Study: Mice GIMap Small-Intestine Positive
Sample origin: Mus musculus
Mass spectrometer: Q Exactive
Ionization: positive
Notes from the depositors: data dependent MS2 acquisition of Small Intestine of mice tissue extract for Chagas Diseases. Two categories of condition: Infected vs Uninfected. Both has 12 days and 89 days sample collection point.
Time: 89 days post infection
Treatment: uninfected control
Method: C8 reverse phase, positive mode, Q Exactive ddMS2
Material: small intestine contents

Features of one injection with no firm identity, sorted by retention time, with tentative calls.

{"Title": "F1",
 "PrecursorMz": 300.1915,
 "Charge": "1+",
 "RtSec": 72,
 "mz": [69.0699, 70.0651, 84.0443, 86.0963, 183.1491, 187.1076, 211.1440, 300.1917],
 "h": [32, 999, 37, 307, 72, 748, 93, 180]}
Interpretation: Ion C14H26N3O4+, likely [M+H]+ of C14H25N3O4; structure open. Likely class: Carboxylic acids and derivatives. Estimated probability 1.00.
Possible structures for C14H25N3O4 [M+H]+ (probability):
  Ile-Pro-Ala, CCC(C)C(N)C(=O)N1CCCC1C(=O)NC(C)C(=O)O, p=16%
  Leu-Pro-Ala, CC(C)CC(N)C(=O)N1CCCC1C(=O)NC(C)C(=O)O, p=11%
  something else, p=73%
Peak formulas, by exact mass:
  300.1917 precursor
  211.1440 C11H19N2O2+
  187.1076 C8H15N2O3+
  183.1491 C10H19N2O+
  86.0963 C5H12N+
  70.0651 C4H8N+

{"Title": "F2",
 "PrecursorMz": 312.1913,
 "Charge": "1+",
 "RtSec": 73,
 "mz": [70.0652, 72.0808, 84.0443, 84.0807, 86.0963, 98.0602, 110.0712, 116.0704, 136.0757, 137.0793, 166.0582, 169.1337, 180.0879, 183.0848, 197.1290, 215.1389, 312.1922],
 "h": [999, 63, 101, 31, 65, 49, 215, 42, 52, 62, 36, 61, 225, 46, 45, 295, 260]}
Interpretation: Ion C15H26N3O4+, likely [M+H]+ of C15H25N3O4; structure open. A better scan would help confirm this. Estimated probability 0.93.
Possible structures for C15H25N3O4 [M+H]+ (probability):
  Pro-Val-Pro, CC(C)C(NC(=O)C1CCCN1)C(=O)N1CCCC1C(=O)O, p=30%
  Val-pro-pro, CC(C)C(N)C(=O)N1CCCC1C(=O)N1CCCC1C(=O)O, p=11%
  something else, p=59%
Peak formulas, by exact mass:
  312.1922 precursor
  215.1389 C10H19N2O3+
  197.1290 C10H17N2O2+
  169.1337 C9H17N2O+
  136.0757 C8H10NO+
  116.0704 C5H10NO2+
  110.0712 C5H8N3+
  98.0602 C5H8NO+
  86.0963 C5H12N+
  84.0443 C4H6NO+
  72.0808 C4H10N+
  70.0652 C4H8N+

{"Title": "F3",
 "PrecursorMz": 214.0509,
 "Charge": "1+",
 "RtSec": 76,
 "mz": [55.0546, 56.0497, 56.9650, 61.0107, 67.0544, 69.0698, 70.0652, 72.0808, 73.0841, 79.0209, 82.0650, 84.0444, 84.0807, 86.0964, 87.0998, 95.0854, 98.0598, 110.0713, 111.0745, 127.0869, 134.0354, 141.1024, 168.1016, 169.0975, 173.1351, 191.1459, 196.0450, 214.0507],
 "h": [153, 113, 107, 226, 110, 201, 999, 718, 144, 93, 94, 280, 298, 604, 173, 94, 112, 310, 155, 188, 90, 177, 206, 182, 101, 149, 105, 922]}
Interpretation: Likely N-acetyl-dl-methionine, CSCCC(NC(C)=O)C(=O)O (C7H13NO3S, [M+Na]+). Likely class: Carboxylic acids and derivatives. This ion alone may not settle the call. Estimated probability 0.79.
Peak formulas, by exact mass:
  214.0507 precursor
  98.0598 C5H8NO+
  95.0854 C7H11+
  86.0964 C5H12N+
  84.0807 C5H10N+
  84.0444 C4H6NO+
  82.0650 C5H8N+
  79.0209 C2H7OS+
  72.0808 C4H10N+
  70.0652 C4H8N+
  69.0698 C5H9+
  67.0544 C5H7+
  61.0107 C2H5S+
  56.0497 C3H6N+
  55.0546 C4H7+

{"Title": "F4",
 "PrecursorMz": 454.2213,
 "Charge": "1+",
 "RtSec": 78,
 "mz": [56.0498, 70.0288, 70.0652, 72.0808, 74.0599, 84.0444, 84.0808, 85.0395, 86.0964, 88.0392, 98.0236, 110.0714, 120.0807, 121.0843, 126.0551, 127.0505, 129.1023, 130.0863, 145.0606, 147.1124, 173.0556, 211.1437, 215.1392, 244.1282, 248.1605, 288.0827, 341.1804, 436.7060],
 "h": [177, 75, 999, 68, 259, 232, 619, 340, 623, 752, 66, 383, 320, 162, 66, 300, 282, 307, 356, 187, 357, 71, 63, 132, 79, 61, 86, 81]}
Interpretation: Fragments with one fitting formula: 173.0556 C6H9N2O4+, 147.1124 C6H15N2O2+, 145.0606 C5H9N2O3+, 130.0863 C6H12NO2+, 129.1023 C6H13N2O+, 127.0505 C5H7N2O2+, 126.0551 C6H8NO2+, 120.0807 C8H10N+, 110.0714 C5H8N3+, 98.0236 C4H4NO2+, 88.0392 C3H6NO2+, 86.0964 C5H12N+, 85.0395 C3H5N2O+, 84.0808 C5H10N+, 84.0444 C4H6NO+, 74.0599 C3H8NO+, 72.0808 C4H10N+, 70.0652 C4H8N+, 70.0288 C3H4NO+, 56.0498 C3H6N+. Often a marker: 120.0807 (phenylalanine immonium), 110.0714 (histidine immonium), 86.0964 (leucine or isoleucine immonium); isomers are possible. Ranked ion formulas (unconfirmed): C18H36N3O8S+ 0.08.

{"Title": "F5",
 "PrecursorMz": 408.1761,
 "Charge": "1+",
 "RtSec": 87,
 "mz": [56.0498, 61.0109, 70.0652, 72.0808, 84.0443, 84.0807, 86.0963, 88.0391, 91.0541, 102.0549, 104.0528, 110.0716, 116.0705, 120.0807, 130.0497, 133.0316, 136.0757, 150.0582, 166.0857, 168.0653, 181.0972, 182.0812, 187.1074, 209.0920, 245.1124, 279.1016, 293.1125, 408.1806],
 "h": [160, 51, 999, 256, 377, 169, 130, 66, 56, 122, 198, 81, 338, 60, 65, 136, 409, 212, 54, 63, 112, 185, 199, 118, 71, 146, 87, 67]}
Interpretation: [M+H]+ of C19H25N3O7; a weak lead is Glu-Pro-Tyr, NC(CCC(=O)O)C(=O)N1CCCC1C(=O)NC(Cc1ccc(O)cc1)C(=O)O or something close to it. Estimated probability 0.60.
Possible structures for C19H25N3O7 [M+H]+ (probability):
  Glu-Pro-Tyr, NC(CCC(=O)O)C(=O)N1CCCC1C(=O)NC(Cc1ccc(O)cc1)C(=O)O, p=60%
  something else, p=40%
Peak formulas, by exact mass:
  408.1806 precursor
  293.1125 C14H17N2O5+
  279.1016 C18H15O3+
  245.1124 C10H17N2O5+
  209.0920 C10H13N2O3+
  187.1074 C8H15N2O3+
  182.0812 C9H12NO3+
  181.0972 C9H13N2O2+
  168.0653 C8H10NO3+
  166.0857 C9H12NO2+
  136.0757 C8H10NO+
  130.0497 C5H8NO3+
  120.0807 C8H10N+
  116.0705 C5H10NO2+
  110.0716 C5H8N3+
  102.0549 C4H8NO2+
  91.0541 C7H7+
  88.0391 C3H6NO2+
  86.0963 C5H12N+
  84.0807 C5H10N+
  84.0443 C4H6NO+
  72.0808 C4H10N+
  70.0652 C4H8N+
  56.0498 C3H6N+

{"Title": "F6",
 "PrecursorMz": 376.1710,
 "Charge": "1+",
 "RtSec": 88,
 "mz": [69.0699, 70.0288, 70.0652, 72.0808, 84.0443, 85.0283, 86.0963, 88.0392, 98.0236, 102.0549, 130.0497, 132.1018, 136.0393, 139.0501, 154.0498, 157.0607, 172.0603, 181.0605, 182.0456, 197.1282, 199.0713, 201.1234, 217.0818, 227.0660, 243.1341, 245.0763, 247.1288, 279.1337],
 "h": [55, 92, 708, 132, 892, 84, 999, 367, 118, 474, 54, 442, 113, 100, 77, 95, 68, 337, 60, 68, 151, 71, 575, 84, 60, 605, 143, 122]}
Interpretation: Ion C15H26N3O8+, likely [M+H]+ of C15H25N3O8; structure open. Likely class: Polypeptides. Estimated probability 0.97.
Possible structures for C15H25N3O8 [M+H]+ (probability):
  Asp-Glu-Ile, CCC(C)C(NC(=O)C(CCC(=O)O)NC(=O)C(N)CC(=O)O)C(=O)O, p=12%
  Asp-Glu-Leu, CC(C)CC(NC(=O)C(CCC(=O)O)NC(=O)C(N)CC(=O)O)C(=O)O, p=10%
  Glu-Asp-Leu, CC(C)CC(NC(=O)C(CC(=O)O)NC(=O)C(N)CCC(=O)O)C(=O)O, p=3%
  something else, p=75%
Peak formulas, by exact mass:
  279.1337 C14H19N2O4+
  247.1288 C10H19N2O5+
  245.0763 C9H13N2O6+
  243.1341 C11H19N2O4+
  227.0660 C9H11N2O5+
  217.0818 C8H13N2O5+
  201.1234 C9H17N2O3+
  199.0713 C8H11N2O4+
  197.1282 C10H17N2O2+
  182.0456 C8H8NO4+
  181.0605 C8H9N2O3+
  172.0603 C7H10NO4+
  157.0607 C6H9N2O3+
  154.0498 C7H8NO3+
  139.0501 C6H7N2O2+
  136.0393 C7H6NO2+
  132.1018 C6H14NO2+
  130.0497 C5H8NO3+
  102.0549 C4H8NO2+
  98.0236 C4H4NO2+
  88.0392 C3H6NO2+
  86.0963 C5H12N+
  85.0283 C4H5O2+
  84.0443 C4H6NO+
  72.0808 C4H10N+
  70.0652 C4H8N+
  70.0288 C3H4NO+
  69.0699 C5H9+

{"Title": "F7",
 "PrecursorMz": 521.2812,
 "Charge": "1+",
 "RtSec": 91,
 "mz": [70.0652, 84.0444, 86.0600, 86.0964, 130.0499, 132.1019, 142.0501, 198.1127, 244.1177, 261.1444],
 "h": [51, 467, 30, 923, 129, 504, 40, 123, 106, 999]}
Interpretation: Ion C22H41N4O10+, likely [2M+H]+ of C11H20N2O5; structure open. This ion alone may not settle the call. Estimated probability 0.71.
Peak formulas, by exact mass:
  261.1444 C11H21N2O5+
  244.1177 C11H18NO5+
  198.1127 C10H16NO3+
  132.1019 C6H14NO2+
  130.0499 C5H8NO3+
  86.0964 C5H12N+
  84.0444 C4H6NO+
  70.0652 C4H8N+

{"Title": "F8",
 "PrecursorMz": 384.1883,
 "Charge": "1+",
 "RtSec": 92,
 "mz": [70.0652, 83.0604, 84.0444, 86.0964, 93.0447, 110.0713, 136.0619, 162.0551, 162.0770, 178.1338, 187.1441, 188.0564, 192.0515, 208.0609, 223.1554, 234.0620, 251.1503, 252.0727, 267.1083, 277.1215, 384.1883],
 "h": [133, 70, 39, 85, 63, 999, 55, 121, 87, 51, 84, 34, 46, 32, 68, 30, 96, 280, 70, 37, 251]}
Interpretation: Fragments with one fitting formula: 162.0770 C7H8N5+, 136.0619 C5H6N5+, 110.0713 C5H8N3+, 93.0447 C5H5N2+, 86.0964 C5H12N+, 83.0604 C4H7N2+, 70.0652 C4H8N+. Often a marker: 110.0713 (histidine immonium); isomers are possible. Ranked ion formulas (unconfirmed): C16H26N5O6+ 0.42. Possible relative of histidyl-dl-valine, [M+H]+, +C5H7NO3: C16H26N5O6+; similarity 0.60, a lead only.

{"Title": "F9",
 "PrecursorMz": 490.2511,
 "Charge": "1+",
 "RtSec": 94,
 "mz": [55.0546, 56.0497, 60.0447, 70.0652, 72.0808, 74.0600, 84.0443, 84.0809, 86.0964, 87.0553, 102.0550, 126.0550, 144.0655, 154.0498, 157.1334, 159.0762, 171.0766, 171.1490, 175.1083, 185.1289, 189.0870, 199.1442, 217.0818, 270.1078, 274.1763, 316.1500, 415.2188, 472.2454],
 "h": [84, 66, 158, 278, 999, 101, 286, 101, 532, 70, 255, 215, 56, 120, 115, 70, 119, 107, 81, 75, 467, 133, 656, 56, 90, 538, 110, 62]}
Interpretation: Ion C20H36N5O9+, likely [M+H]+ of C20H35N5O9; structure open. A better scan would help confirm this. Estimated probability 0.82.
Peak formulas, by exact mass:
  415.2188 C18H31N4O7+
  316.1500 C13H22N3O6+
  274.1763 C12H24N3O4+
  270.1078 C11H16N3O5+
  217.0818 C8H13N2O5+
  199.1442 C10H19N2O2+
  189.0870 C7H13N2O4+
  185.1289 C9H17N2O2+
  175.1083 C7H15N2O3+
  171.1490 C9H19N2O+
  171.0766 C7H11N2O3+
  159.0762 C6H11N2O3+
  157.1334 C8H17N2O+
  154.0498 C7H8NO3+
  144.0655 C6H10NO3+
  126.0550 C6H8NO2+
  102.0550 C4H8NO2+
  87.0553 C3H7N2O+
  86.0964 C5H12N+
  84.0809 C5H10N+
  84.0443 C4H6NO+
  74.0600 C3H8NO+
  72.0808 C4H10N+
  70.0652 C4H8N+
  60.0447 C2H6NO+
  56.0497 C3H6N+
  55.0546 C4H7+

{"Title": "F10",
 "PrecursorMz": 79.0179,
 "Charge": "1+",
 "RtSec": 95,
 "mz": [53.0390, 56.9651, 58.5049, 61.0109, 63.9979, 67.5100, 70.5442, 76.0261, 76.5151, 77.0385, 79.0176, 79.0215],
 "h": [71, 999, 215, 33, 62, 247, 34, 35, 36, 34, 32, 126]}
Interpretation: Ion formula probably C5H3O+. This ion alone may not settle the call. Much of the strong signal is not assigned to this ion.

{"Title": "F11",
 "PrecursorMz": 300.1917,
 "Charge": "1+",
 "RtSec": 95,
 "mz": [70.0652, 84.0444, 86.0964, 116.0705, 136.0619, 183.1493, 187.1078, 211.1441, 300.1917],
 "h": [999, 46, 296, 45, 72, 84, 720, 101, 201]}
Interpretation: Ion C14H26N3O4+, likely [M+H]+ of C14H25N3O4; structure open. Likely class: Carboxylic acids and derivatives. Estimated probability 1.00.
Possible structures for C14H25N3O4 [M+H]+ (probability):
  Ile-Pro-Ala, CCC(C)C(N)C(=O)N1CCCC1C(=O)NC(C)C(=O)O, p=16%
  Leu-Pro-Ala, CC(C)CC(N)C(=O)N1CCCC1C(=O)NC(C)C(=O)O, p=11%
  something else, p=73%
Peak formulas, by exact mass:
  300.1917 precursor
  211.1441 C11H19N2O2+
  187.1078 C8H15N2O3+
  183.1493 C10H19N2O+
  116.0705 C5H10NO2+
  86.0964 C5H12N+
  84.0444 C4H6NO+
  70.0652 C4H8N+

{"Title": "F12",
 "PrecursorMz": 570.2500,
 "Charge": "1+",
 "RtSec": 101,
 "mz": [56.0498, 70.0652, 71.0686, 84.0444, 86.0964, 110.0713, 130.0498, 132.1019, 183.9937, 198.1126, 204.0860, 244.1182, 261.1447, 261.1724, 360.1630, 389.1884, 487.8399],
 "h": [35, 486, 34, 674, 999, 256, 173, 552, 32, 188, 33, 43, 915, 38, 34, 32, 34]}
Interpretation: Fragments with one fitting formula: 132.1019 C6H14NO2+, 130.0498 C5H8NO3+, 110.0713 C5H8N3+, 86.0964 C5H12N+, 84.0444 C4H6NO+, 70.0652 C4H8N+. Often a marker: 110.0713 (histidine immonium), 86.0964 (leucine or isoleucine immonium), 84.0444 (glutamate or glutamine fragment); isomers are possible. Ranked ion formulas (unconfirmed): C22H40N3O14+ 0.26.

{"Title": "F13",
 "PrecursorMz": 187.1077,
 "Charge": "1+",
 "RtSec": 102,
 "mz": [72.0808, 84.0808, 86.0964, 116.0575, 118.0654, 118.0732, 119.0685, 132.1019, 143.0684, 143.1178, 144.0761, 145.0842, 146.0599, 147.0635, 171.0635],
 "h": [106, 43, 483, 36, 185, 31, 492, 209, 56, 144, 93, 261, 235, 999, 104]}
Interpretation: Ion formula probably C8H15N2O3+. Possibly formed in the source. Much of the strong signal is not assigned to this ion.

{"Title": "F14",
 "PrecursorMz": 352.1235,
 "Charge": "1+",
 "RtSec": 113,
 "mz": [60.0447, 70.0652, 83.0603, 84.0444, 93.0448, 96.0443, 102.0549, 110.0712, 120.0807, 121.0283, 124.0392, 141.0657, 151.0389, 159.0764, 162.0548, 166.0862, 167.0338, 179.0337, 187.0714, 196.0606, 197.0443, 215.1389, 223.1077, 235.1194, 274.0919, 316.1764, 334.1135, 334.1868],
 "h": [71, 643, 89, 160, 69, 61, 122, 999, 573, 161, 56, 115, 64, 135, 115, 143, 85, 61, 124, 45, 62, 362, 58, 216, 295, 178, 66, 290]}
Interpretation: Ion formula probably C13H22NO10+.

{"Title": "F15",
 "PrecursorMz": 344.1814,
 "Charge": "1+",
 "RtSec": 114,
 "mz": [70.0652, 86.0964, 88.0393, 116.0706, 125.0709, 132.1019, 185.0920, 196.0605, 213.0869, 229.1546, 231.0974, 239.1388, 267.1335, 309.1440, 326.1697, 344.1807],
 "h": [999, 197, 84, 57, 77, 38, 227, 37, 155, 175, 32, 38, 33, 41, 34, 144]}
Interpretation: [M+H]+ of C15H25N3O6; a weak lead is Asp-Pro-Ile, CCC(C)C(NC(=O)C1CCCN1C(=O)C(N)CC(=O)O)C(=O)O or something close to it. Likely class: Carboxylic acids and derivatives. Estimated probability 0.52.
Possible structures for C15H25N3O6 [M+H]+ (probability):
  Asp-Pro-Ile, CCC(C)C(NC(=O)C1CCCN1C(=O)C(N)CC(=O)O)C(=O)O, p=24%
  Asp-Pro-Leu, CC(C)CC(NC(=O)C1CCCN1C(=O)C(N)CC(=O)O)C(=O)O, p=16%
  something else, p=60%
Peak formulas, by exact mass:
  344.1807 precursor
  309.1440 C15H21N2O5+
  229.1546 C11H21N2O3+
  213.0869 C9H13N2O4+
  185.0920 C8H13N2O3+
  125.0709 C6H9N2O+
  116.0706 C5H10NO2+
  88.0393 C3H6NO2+
  86.0964 C5H12N+
  70.0652 C4H8N+
